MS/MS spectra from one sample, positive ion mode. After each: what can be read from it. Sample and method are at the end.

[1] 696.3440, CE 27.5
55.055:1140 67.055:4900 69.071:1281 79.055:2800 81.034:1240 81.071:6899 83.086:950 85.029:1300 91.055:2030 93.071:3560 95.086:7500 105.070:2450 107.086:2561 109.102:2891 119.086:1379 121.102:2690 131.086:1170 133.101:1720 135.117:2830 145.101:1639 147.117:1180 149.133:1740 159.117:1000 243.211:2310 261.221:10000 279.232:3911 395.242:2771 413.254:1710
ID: Low-mass fragments fit 159.117 C12H15+, 149.133 C11H17+, 147.117 C11H15+, 145.101 C11H13+, 135.117 C10H15+, 133.101 C10H13+, 131.086 C10H11+, 121.102 C9H13+, 119.086 C9H11+, 109.102 C8H13+, 107.086 C8H11+, 105.070 C8H9+, 95.086 C7H11+, 93.071 C7H9+, 91.055 C7H7+, 85.029 C4H5O2+, 83.086 C6H11+. No confident formula. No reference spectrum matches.

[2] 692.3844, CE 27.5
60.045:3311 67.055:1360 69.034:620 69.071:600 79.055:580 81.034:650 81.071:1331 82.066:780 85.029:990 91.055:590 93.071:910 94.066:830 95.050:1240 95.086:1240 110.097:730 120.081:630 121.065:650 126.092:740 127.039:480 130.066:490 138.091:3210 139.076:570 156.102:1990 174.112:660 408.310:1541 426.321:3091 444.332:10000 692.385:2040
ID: Low-mass fragments fit 156.102 C8H14NO2+, 138.091 C8H12NO+, 126.092 C7H12NO+, 121.065 C8H9O+, 120.081 C8H10N+, 110.097 C7H12N+, 95.086 C7H11+, 95.050 C6H7O+, 94.066 C6H8N+, 93.071 C7H9+, 91.055 C7H7+, 85.029 C4H5O2+, 81.034 C5H5O+, 79.055 C6H7+. No confident formula. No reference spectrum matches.

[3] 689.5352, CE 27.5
55.055:2000[C4H7+] 67.055:4280[C5H7+] 69.071:1970[C5H9+] 71.086:910[C5H11+] 79.055:1320[C6H7+] 81.071:4561[C6H9+] 91.055:1120[C7H7+] 93.070:2419[C7H9+] 95.086:2781[C7H11+] 99.081:850[C6H11O+] 105.071:1550[C8H9+] 107.086:1450[C8H11+] 109.065:2321[C7H9O+] 109.102:1320[C8H13+] 119.086:1470[C9H11+] 121.066:1591[C8H9O+] 121.101:920[C9H13+] 145.102:830[C11H13+] 165.128:4390[C11H17O+] 177.128:910[C12H17O+] 289.253:2170[C20H33O+] 317.248:10000[C21H33O2+] 319.263:860 335.258:3799[C21H35O3+] 337.274:3621[C21H37O3+] 391.283:1570 653.512:870 671.521:1780
ID: Ion formula probably C42H73O7+. Estimated probability 0.59.

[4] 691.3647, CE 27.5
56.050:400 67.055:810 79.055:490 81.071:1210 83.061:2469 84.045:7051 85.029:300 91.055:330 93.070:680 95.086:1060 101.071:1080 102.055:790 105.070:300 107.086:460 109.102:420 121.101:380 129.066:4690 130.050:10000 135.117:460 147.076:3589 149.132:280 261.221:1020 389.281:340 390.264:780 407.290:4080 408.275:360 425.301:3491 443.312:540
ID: Low-mass fragments fit 147.076 C5H11N2O3+, 130.050 C5H8NO3+, 129.066 C5H9N2O2+, 102.055 C4H8NO2+, 101.071 C4H9N2O+, 95.086 C7H11+, 93.070 C7H9+, 84.045 C4H6NO+, 81.071 C6H9+. No confident formula. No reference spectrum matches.

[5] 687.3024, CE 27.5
70.060:340 152.057:1040 209.107:560[C14H13N2+] 222.116:280 223.122:550 224.132:440 225.139:310 237.139:1240[C16H17N2+] 238.146:710 239.154:420[C16H19N2+] 265.134:690[C17H17N2O+] 266.141:390 267.151:370 273.125:270 315.135:290 325.154:880 327.172:280 491.250:320 507.246:350 525.250:620 549.250:350 595.256:300 609.272:1281[C35H37N4O6+] 627.281:3040[C35H39N4O7+] 637.266:520[C36H37N4O7+] 655.276:10000[C36H39N4O8+] 656.279:640 670.196:830
ID: Ion C37H43N4O9+, likely [M+H]+ of C37H42N4O9; structure open. Likely class: Tetrapyrroles and derivatives. Estimated probability 0.81.

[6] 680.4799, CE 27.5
57.071:4709[C4H9+] 60.056:1479 67.055:3081[C5H7+] 69.071:1030[C5H9+] 73.992:900 81.071:2250[C6H9+] 83.086:1530[C6H11+] 91.055:1689[C7H7+] 93.071:1700[C7H9+] 105.071:1180[C8H9+] 109.101:1620[C8H13+] 113.000:1130[CH6O4P+] 119.086:1130[C9H11+] 142.167:880 147.117:1390[C11H15+] 153.071:920 200.969:1080 327.078:8042[C18H16O4P+] 383.139:5542 439.201:8271 495.268:5332[C30H40O4P+] 551.328:6519[C34H48O4P+] 568.442:2070 607.391:10000[C38H56O4P+] 663.454:5508[C42H64O4P+]
ID: Ion formula probably C42H67NO4P+. Likely class: Organic phosphoric acids and derivatives. Estimated probability 0.50.
Possible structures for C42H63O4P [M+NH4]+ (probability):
Tris(2,4-di-tert-butylphenyl)phosphate, CC(C)(C)c1ccc(OP(=O)(Oc2ccc(C(C)(C)C)cc2C(C)(C)C)Oc2ccc(C(C)(C)C)cc2C(C)(C)C)c(C(C)(C)C)c1: 19%
tris[4-(2,4,4-trimethylpentan-2-yl)phenyl] phosphate, CC(C)(C)CC(C)(C)c1ccc(OP(=O)(Oc2ccc(C(C)(C)CC(C)(C)C)cc2)Oc2ccc(C(C)(C)CC(C)(C)C)cc2)cc1: 4%
tris(3,5-ditert-butylphenyl) phosphate, CC(C)(C)c1cc(OP(=O)(Oc2cc(C(C)(C)C)cc(C(C)(C)C)c2)Oc2cc(C(C)(C)C)cc(C(C)(C)C)c2)cc(C(C)(C)C)c1: 3%
something else: 74%

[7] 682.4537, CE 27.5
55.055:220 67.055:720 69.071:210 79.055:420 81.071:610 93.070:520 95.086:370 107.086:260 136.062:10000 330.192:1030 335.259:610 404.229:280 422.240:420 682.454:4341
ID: Low-mass fragments fit 136.062 C5H6N5+, 93.070 C7H9+, 81.071 C6H9+. Candidate ion formulas, none certain: C38H60N5O6+, score 0.23. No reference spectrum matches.

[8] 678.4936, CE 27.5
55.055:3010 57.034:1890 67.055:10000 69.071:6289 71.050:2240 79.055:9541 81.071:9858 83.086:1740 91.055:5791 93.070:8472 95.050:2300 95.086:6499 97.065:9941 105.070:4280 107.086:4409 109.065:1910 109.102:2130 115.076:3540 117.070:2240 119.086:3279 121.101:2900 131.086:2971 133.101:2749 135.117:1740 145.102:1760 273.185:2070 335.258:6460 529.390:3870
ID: Low-mass fragments fit 145.102 C11H13+, 135.117 C10H15+, 133.101 C10H13+, 131.086 C10H11+, 121.101 C9H13+, 119.086 C9H11+, 117.070 C9H9+, 115.076 C6H11O2+, 109.102 C8H13+, 109.065 C7H9O+, 107.086 C8H11+, 105.070 C8H9+, 97.065 C6H9O+, 95.086 C7H11+, 95.050 C6H7O+, 93.070 C7H9+, 91.055 C7H7+. No confident formula. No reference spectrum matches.

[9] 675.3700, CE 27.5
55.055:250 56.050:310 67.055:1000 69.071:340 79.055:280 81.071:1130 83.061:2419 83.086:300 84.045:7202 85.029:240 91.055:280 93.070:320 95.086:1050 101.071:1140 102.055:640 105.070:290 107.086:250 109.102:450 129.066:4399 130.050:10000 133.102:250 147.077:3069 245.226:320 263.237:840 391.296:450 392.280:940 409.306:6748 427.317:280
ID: Low-mass fragments fit 147.077 C5H11N2O3+, 130.050 C5H8NO3+, 129.066 C5H9N2O2+, 102.055 C4H8NO2+, 101.071 C4H9N2O+, 95.086 C7H11+. No confident formula. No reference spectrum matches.

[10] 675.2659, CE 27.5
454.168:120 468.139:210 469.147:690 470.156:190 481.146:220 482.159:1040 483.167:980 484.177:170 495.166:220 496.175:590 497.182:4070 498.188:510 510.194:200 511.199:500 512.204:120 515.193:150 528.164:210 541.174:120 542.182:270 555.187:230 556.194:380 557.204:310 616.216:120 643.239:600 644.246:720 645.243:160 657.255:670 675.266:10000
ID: Candidate ion formulas, none certain: C35H42ClF2N2O7+, score 0.33. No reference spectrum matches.

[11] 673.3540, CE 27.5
56.050:350 67.055:850[C5H7+] 79.055:800[C6H7+] 81.071:930[C6H9+] 83.061:2810[C4H7N2+] 84.045:7788[C4H6NO+] 91.055:390 93.070:940[C7H9+] 95.086:750[C7H11+] 101.071:1210[C4H9N2O+] 102.055:570[C4H8NO2+] 105.070:320 107.086:600[C8H11+] 109.102:360 121.102:490[C9H13+] 129.066:5132[C5H9N2O2+] 130.050:10000[C5H8NO3+] 131.086:280 135.117:440[C10H15+] 147.076:4199[C5H11N2O3+] 243.211:430[C18H27+] 261.221:1591[C18H29O+] 344.259:310 372.253:340 389.280:310 390.264:1140[C23H36NO4+] 407.290:3000[C23H39N2O4+] 425.301:390
ID: Ion formula probably C32H53N2O13+. Estimated probability 0.57.

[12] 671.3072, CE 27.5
70.017:290 367.192:180 395.188:230[C25H23N4O+] 409.204:180[C26H25N4O+] 421.202:200 438.205:290 453.230:860 459.220:200[C30H27N4O+] 465.229:210 474.241:190[C28H32N3O4+] 497.256:410 502.237:250 512.280:310[C33H38NO4+] 525.249:260[C30H37O8+] 533.254:260[C32H37O7+] 538.258:210 540.274:680 545.256:220 561.248:200 563.266:250 589.246:580[C35H33N4O5+] 593.276:360[C35H37N4O5+] 595.260:240 611.250:590 627.282:210[C35H39N4O7+] 639.279:980 653.294:220 671.306:10000[precursor]
ID: Ion C37H43N4O8+, likely [M+H]+ of C37H42N4O8; structure open. Likely class: Tetrapyrroles and derivatives. Estimated probability 0.91.
Possible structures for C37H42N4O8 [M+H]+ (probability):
CCC1c2cc3[nH]c(c(C(=O)C(=O)OC)c4nc(cc5[nH]c(cc(n2)C1C)c(C(C)=O)c5C)C(C)C4CCC(=O)OC)c(C(=O)OC)c3C: 10%
something else: 90%

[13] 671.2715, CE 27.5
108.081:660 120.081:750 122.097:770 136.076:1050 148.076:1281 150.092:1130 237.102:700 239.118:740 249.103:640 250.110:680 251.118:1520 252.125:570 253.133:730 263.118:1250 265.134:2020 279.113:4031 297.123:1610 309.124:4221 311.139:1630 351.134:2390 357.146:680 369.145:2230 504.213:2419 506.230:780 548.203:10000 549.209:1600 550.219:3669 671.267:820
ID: Low-mass fragments fit 150.092 C9H12NO+, 136.076 C8H10NO+, 122.097 C8H12N+, 120.081 C8H10N+, 108.081 C7H10N+. No confident formula. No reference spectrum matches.

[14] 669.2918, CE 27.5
391.193:140[C26H23N4+] 393.208:140 405.164:190 407.227:390 418.176:170[C21H26N2O7+•] 419.185:370[C24H25N3O4+•] 420.191:200[C21H28N2O7+•] 421.204:400[C27H25N4O+] 433.204:1110[C28H25N4O+] 434.211:490 435.220:550[C28H27N4O+] 436.226:150 447.231:150 449.196:580[C25H27N3O5+•] 462.200:160 463.213:330 493.226:200 495.242:130 509.211:160 521.261:660 522.225:430[C28H32N3O7+] 523.232:380[C28H33N3O7+•] 535.239:150 549.250:420 567.229:140 581.283:180 609.270:1530 669.292:10000[precursor]
ID: Ion formula probably C37H41N4O8+. Estimated probability 0.70.

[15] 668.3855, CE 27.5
55.055:1200[C4H7+] 61.029:2430[C2H5O2+] 67.055:5581[C5H7+] 69.071:2040[C5H9+] 79.055:1689[C6H7+] 81.071:7339[C6H9+] 85.029:2729[C4H5O2+] 91.040:2280[C3H7O3+] 91.055:1470[C7H7+] 93.071:1760[C7H9+] 95.086:6021[C7H11+] 97.029:1190[C5H5O2+] 105.070:1260[C8H9+] 109.102:2371[C8H13+] 119.086:1370[C9H11+] 121.102:1820[C9H13+] 123.117:1620[C9H15+] 133.101:1870[C10H13+] 135.117:1740[C10H15+] 137.133:1670[C10H17+] 147.117:1180[C11H15+] 151.148:1370[C11H19+] 161.133:1240[C12H17+] 163.060:2000[C6H11O5+] 217.195:7822[C16H25+] 235.206:10000[C16H27O+] 309.243:4351[C19H33O3+] 327.253:1150
ID: Ion formula probably C31H58NO14+.

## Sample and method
Source given for the study: Raphanus sativus
Instrument: Q Exactive
Study: Reference metabolome of Raphanus sativus, several tissues, redundant spectra removed
